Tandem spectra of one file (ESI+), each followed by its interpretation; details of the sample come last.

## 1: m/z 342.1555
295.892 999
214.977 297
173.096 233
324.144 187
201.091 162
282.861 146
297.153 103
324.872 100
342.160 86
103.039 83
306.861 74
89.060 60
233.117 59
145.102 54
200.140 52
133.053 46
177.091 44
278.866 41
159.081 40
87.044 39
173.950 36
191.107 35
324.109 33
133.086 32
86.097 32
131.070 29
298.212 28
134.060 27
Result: Fragments with one fitting formula: 145.102 C11H13+, 103.039 C4H7O3+, 89.060 C4H9O2+. Retention 2.9 min.

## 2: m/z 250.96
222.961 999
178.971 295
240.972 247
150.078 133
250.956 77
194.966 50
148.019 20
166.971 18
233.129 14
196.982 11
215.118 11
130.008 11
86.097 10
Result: Reads as inorganic or metal-containing ion. Estimated probability 0.80. Retention 3.0 min.

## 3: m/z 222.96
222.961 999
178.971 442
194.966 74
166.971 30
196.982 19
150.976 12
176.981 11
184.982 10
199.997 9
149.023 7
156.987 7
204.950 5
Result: Reads as inorganic or metal-containing ion. Estimated probability 0.80. Retention 3.0 min.

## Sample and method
Source given for the study: Pseudonitzschia
Mass spectrometer: Q-Exactive
Preparation in this study: Solid phase extraction (PPL) of water, eluted with methanol; reverse phase C18 LC-MS, Q Exactive, positive electrospray.
Run details: extract: unfiltered; setting: coastal seawater site; material: coastal seawater dissolved organic matter
Project: Pseudonitzschia Metabolomes
